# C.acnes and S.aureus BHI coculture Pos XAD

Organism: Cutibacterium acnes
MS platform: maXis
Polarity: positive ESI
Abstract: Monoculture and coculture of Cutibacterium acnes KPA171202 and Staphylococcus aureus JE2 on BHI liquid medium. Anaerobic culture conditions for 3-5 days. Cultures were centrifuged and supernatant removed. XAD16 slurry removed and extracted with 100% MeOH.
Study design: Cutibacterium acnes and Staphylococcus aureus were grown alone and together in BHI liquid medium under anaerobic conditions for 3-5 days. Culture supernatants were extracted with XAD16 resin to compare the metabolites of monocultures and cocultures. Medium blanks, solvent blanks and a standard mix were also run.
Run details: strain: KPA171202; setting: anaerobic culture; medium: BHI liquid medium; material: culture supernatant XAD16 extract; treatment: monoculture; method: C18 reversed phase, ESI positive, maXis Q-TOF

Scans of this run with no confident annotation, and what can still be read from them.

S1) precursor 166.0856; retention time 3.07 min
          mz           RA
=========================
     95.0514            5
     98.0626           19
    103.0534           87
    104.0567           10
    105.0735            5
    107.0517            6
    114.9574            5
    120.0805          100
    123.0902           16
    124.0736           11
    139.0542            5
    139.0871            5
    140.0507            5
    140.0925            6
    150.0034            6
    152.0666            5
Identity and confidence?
Ion C9H12NO2+, likely [M+H]+ of C9H11NO2; structure open. Confidence 0.89.
Peak assignments: 103.0534: C8H7+ (loss of CH5NO2); 120.0805: C8H10N+ (loss of CH2O2)
Ranked candidates for C9H11NO2 [M+H]+: Phenylalanine, NC(Cc1ccccc1)C(=O)O 0.19; something else 0.81

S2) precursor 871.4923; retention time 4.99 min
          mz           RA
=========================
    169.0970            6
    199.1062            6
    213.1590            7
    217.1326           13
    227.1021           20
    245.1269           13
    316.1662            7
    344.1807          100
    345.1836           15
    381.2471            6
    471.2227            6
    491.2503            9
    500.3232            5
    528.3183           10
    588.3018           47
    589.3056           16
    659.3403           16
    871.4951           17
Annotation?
Ion C43H67N8O11+, likely [M+H]+ of C43H66N8O11; structure open. Confidence 0.76.
Peak assignments: 169.0970: C8H13N2O2+; 199.1062: C9H15N2O3+; 213.1590: C11H21N2O2+; 217.1326: C13H17N2O+; 245.1269: C14H17N2O2+; 871.4951: C43H67N8O11+ precursor

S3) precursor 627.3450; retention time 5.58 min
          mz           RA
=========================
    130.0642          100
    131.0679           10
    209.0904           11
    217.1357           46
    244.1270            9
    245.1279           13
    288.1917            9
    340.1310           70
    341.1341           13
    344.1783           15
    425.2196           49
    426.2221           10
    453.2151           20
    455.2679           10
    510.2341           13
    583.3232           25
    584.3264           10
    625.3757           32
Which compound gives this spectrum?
Low-mass fragments fit 130.0642 C9H8N+. Often a marker: 130.0642 (indole methylene); isomers are possible.

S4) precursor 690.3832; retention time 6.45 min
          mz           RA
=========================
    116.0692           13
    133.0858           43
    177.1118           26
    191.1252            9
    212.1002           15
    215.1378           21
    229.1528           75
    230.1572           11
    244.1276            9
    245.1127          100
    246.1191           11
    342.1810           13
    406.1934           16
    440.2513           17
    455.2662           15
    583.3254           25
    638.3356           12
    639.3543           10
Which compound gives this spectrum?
Low-mass fragments fit 133.0858 C6H13O3+, 116.0692 C5H10NO2+. Often a marker: 133.0858 (polyethylene glycol unit); isomers are possible.

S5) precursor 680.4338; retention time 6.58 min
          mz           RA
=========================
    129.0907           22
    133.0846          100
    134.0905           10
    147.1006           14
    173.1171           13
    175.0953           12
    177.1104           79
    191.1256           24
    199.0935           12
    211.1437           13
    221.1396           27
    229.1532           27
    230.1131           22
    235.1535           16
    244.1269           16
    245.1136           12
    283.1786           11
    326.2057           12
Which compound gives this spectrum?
Low-mass fragments fit 173.1171 C9H17O3+, 129.0907 C7H13O2+.

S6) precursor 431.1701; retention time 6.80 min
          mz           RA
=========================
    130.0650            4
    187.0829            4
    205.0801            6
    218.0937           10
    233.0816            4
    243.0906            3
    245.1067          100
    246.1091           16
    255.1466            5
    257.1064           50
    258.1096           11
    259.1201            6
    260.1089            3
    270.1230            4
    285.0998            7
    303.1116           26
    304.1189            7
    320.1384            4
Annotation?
Ion C24H23N4O4+, likely [M+H]+ of C24H22N4O4; structure open. Confidence 0.73.
Peak assignments: 130.0650: C9H8N+; 218.0937: C13H14O3+•; 245.1067: C17H13N2+ (loss of C7H10N2O4); 255.1466: C16H19N2O+ (loss of C8H4N2O3); 257.1064: C18H13N2+ (loss of C6H10N2O4); 259.1201: C18H15N2+ (loss of C6H8N2O4); 270.1230: C15H16N3O2+ (loss of C9H7NO2); 285.0998: C19H13N2O+ (loss of C5H10N2O3); 303.1116: C19H15N2O2+ (loss of C5H8N2O2); 320.1384: C19H18N3O2+ (loss of C5H5NO2)

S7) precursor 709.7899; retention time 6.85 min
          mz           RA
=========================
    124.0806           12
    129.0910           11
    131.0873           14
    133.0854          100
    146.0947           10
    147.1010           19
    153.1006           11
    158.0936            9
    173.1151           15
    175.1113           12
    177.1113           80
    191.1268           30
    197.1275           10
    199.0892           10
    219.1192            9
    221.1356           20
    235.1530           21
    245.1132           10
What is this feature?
Low-mass fragments fit 129.0910 C7H13O2+.

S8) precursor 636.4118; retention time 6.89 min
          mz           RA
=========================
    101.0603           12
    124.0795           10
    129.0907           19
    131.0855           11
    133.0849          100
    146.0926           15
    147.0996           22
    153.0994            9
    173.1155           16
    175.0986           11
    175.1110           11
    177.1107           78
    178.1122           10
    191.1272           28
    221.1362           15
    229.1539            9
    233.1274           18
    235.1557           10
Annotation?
Low-mass fragments fit 131.0855 C10H11+, 101.0603 C5H9O2+.
